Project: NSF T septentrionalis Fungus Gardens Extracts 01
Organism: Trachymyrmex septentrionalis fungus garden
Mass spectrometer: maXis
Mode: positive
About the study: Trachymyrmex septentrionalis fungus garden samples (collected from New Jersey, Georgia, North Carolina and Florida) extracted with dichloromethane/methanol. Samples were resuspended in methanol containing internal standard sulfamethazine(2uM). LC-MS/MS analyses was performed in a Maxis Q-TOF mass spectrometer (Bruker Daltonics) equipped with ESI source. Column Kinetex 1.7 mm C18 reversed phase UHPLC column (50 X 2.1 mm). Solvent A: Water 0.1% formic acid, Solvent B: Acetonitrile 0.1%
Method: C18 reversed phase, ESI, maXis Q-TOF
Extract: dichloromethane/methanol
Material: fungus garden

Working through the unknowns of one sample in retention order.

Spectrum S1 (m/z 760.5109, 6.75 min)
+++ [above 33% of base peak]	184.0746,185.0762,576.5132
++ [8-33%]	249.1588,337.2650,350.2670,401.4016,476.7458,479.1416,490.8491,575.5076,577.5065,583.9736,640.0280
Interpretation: Likely the lipid PS 34:2 (C40H74NO10P, [M+H]+).

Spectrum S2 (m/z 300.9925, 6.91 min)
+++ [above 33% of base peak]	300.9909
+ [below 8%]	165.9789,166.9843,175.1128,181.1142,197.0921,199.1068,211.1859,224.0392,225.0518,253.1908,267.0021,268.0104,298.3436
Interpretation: Composition C14H9N2S3+; not identified further. This scan alone may not settle the call.

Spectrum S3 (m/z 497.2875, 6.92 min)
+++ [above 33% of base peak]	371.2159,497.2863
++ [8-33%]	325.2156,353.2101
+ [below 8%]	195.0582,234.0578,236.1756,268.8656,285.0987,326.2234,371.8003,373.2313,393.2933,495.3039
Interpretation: Tentative composition C28H42NaO6+. This scan alone may not settle the call.

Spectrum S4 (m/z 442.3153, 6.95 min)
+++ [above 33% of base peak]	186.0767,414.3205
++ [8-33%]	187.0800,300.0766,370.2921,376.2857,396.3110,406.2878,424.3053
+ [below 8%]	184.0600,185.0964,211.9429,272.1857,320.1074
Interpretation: Tentative composition C24H44NO6+. (p = 0.85).
Peak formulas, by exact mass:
  424.3053 C24H42NO5+ loss of H2O
  414.3205 C23H44NO5+ loss of CO
  396.3110 C23H42NO4+ loss of CH2O2
  376.2857 C23H38NO3+ loss of CH6O3
  272.1857 C14H26NO4+
  186.0767 C8H12NO4+
  185.0964 C13H13O+
  184.0600 C8H10NO4+

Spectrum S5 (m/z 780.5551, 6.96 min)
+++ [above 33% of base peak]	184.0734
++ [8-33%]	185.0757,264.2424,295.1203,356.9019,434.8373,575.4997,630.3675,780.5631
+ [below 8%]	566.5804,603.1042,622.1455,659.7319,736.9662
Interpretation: Likely the lipid PC 36:5 (C44H78NO8P, [M+H]+). (p = 0.76).
Peak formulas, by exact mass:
  184.0734 C5H15NO4P+

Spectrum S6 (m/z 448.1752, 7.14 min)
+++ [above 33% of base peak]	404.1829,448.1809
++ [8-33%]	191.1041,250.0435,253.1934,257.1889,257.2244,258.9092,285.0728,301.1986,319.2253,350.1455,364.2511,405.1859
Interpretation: Tentative composition C24H27NNaO6+. This scan alone may not settle the call. (p = 0.74).
Peak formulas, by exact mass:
  404.1829 C23H27NNaO4+ loss of CO2
  285.0728 C14H14NaO5+
  257.1889 C18H25O+
  250.0435 C10H11NaO6+•
  191.1041 C10H16NaO2+

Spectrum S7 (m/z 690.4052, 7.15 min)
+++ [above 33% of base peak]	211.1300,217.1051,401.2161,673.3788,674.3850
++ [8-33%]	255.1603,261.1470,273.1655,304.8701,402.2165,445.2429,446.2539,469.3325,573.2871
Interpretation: Composition C34H60NO13+; not identified further. This scan alone may not settle the call. (p = 0.95).
Peak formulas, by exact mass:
  673.3788 C34H57O13+ loss of NH3
  445.2429 C22H37O9+
  401.2161 C20H33O8+
  255.1603 C17H21NO+•

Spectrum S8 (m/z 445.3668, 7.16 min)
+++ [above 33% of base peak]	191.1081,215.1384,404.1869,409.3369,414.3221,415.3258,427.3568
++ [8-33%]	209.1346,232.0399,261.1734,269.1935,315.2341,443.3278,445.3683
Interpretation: Tentative composition C29H49O3+. Much of the strong signal is not assigned to this ion.

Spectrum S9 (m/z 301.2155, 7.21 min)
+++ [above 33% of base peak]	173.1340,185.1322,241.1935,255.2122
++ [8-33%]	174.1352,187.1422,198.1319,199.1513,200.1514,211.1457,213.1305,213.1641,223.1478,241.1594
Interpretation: Composition C20H29O2+; not identified further. This scan alone may not settle the call.

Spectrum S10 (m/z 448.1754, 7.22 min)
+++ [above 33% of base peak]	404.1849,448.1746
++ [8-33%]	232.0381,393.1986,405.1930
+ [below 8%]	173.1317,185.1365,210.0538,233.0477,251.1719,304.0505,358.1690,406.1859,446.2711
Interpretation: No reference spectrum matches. No formula scored well. Neutral losses: CO2 to 404.1849.

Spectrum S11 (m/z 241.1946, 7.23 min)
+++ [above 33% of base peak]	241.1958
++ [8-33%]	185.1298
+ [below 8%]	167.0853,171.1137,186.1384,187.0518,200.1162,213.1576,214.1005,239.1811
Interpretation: Composition C18H25+; not identified further. This scan alone may not settle the call.

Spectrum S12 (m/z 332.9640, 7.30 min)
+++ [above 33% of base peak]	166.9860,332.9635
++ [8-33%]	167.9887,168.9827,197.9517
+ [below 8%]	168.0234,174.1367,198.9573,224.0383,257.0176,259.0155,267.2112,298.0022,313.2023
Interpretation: Likely inorganic or metal-containing ion. This scan alone may not settle the call. (p = 0.72)

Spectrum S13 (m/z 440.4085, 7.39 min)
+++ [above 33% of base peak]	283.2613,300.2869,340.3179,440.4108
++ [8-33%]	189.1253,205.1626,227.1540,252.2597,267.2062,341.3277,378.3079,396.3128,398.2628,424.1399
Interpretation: Tentative composition C27H54NO3+. This scan alone may not settle the call.

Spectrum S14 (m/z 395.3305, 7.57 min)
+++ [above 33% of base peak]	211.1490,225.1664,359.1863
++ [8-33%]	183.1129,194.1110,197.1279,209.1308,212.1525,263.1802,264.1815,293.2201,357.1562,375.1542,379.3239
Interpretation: Tentative composition C28H43O+. This scan alone may not settle the call. Much of the strong signal is not assigned to this ion.

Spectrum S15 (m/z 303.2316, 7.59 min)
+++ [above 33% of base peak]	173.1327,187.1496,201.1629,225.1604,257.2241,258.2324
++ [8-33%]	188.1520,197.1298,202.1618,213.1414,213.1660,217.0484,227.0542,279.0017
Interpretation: C20H31O2+; most likely C20H30O2 as [M+H]+. No structure assigned.

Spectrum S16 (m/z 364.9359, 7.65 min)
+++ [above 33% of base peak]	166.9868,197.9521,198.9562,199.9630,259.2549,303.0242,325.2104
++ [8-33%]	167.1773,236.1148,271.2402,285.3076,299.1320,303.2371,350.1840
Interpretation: Likely inorganic or metal-containing ion. This scan alone may not settle the call. (p = 0.78)

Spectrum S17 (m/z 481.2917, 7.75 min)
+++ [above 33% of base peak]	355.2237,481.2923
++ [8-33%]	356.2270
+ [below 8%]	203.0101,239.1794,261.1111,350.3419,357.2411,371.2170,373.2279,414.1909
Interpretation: C28H42NaO5+; most likely C28H42O5 as [M+Na]+. No structure assigned. Likely class: Prenol lipids. (p = 0.81).
Chance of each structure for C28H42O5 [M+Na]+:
  Chaxine B, CC(C)C(C)C=CC(C)C1CCC2C(=CC(=O)OC3(C)CCC(O)CC3=O)C(=O)CCC21C, p=0.41
  CC(C)C(C)C=CC(C)C1CCC2C(=CC(=O)OC3CCC(C)(O)C(=O)C3)C(=O)CCC21C, p=0.04
  other, p=0.55
Peak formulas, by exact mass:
  481.2923 C28H42NaO5+ (precursor)
  355.2237 C21H32NaO3+

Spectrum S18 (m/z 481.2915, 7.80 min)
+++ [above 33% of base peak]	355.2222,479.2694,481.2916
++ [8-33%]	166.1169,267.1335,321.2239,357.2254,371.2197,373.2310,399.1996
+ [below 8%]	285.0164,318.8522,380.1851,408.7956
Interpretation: Tentative composition C28H42NaO5+. This scan alone may not settle the call.

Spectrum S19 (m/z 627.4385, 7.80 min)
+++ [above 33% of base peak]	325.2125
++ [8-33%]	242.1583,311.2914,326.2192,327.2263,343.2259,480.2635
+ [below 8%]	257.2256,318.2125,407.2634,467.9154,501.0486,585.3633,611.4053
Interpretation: Tentative composition C40H60NaO4+. (p = 0.81).
Peak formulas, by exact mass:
  611.4053 C39H56NaO4+ loss of CH4
  343.2259 C22H31O3+
  325.2125 C20H30NaO2+
  257.2256 C19H29+

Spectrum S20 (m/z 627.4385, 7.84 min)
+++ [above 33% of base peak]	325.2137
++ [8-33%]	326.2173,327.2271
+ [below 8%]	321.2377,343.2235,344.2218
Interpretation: Tentative composition C40H60NaO4+. This scan alone may not settle the call. (p = 0.80).
Peak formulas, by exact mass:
  343.2235 C20H32NaO3+
  325.2137 C20H30NaO2+

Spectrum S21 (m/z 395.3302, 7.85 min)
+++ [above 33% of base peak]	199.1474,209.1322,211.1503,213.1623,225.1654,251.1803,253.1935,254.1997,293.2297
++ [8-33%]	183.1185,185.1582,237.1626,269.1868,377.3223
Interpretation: Tentative composition C28H43O+. This scan alone may not settle the call. Much of the strong signal is not assigned to this ion.

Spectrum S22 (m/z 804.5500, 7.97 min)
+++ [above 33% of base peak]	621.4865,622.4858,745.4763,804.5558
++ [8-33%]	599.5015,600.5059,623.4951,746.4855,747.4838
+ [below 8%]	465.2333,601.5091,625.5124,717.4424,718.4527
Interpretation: Tentatively the lipid PC 36:4 (C44H80NO8P, [M+Na]+). (p = 0.54).
Peak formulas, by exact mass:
  804.5558 C44H80NNaO8P+ (precursor)
  747.4838 C40H71NNaO8P+•
  746.4855 C41H72NaO8P+•
  745.4763 C41H71NaO8P+ loss of C3H9N
  717.4424 C39H67NaO8P+ loss of C5H13N
  600.5059 C33H72NNaO4P+

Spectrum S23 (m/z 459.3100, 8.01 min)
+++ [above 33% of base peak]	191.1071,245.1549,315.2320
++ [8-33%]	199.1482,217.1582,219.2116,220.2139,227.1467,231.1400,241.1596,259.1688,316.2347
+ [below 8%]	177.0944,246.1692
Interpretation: Composition C28H43O5+; not identified further. This scan alone may not settle the call. (p = 0.93).
Chance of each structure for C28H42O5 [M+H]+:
  Chaxine B, CC(C)C(C)C=CC(C)C1CCC2C(=CC(=O)OC3(C)CCC(O)CC3=O)C(=O)CCC21C, p=0.12
  CC(C)C(C)C=CC(C)C1CCC2C(=CC(=O)OC3CCC(C)(O)C(=O)C3)C(=O)CCC21C, p=0.03
  other, p=0.85
Peak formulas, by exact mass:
  315.2320 C21H31O2+
  259.1688 C17H23O2+
  241.1596 C17H21O+
  217.1582 C15H21O+
  199.1482 C15H19+
  191.1071 C12H15O2+

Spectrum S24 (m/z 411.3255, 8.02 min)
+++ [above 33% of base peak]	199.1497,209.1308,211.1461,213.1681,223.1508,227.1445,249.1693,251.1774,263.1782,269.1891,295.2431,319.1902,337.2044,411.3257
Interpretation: Tentative composition C28H43O2+. Much of the strong signal is not assigned to this ion.

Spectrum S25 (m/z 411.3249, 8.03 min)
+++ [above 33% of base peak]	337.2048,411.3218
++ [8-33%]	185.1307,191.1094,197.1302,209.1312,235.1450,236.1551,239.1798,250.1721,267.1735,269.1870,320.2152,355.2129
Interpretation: Tentative composition C28H43O2+. Much of the strong signal is not assigned to this ion.

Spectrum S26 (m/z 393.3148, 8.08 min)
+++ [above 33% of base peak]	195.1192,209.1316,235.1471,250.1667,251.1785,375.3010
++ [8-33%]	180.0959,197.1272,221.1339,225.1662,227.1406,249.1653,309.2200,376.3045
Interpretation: Tentative composition C28H41O+. Much of the strong signal is not assigned to this ion.

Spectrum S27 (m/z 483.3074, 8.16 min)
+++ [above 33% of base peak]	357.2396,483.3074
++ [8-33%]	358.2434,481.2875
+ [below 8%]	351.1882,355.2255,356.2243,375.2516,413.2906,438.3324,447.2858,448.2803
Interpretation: Tentative composition C28H44NaO5+. (p = 0.66).
Chance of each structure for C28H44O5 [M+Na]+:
  Chaxine D, CC(C)C(C)CCC(C)C1CCC2C(=CC(=O)OC3(C)CCC(O)CC3=O)C(=O)CCC21C, p=0.23
  other, p=0.77
Peak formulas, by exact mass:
  483.3074 C28H44NaO5+ (precursor)
  357.2396 C21H34NaO3+

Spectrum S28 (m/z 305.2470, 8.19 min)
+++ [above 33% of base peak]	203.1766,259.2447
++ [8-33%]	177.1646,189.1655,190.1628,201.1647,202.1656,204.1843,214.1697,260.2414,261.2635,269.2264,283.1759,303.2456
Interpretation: Composition C20H33O2+; not identified further. This scan alone may not settle the call.

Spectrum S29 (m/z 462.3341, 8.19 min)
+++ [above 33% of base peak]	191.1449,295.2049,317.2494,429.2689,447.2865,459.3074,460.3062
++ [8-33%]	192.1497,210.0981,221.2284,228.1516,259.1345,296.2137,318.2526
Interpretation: Tentative composition C31H44NO2+. This scan alone may not settle the call.
